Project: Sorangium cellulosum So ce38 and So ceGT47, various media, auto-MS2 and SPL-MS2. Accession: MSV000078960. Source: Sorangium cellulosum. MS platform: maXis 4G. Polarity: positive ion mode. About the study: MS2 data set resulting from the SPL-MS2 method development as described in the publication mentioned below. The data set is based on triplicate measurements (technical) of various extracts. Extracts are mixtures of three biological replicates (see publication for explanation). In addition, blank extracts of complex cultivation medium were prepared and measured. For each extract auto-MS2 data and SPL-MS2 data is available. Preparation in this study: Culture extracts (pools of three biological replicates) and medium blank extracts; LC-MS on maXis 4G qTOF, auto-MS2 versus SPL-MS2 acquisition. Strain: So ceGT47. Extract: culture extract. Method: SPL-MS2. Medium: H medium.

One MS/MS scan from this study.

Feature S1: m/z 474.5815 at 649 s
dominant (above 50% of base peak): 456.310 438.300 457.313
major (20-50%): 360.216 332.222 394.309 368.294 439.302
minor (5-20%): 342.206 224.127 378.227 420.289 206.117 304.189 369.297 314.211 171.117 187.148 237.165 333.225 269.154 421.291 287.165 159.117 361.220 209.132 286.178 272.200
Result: Fragments with one fitting formula: 171.117 C13H15+, 159.117 C12H15+. Formula: undetermined. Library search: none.
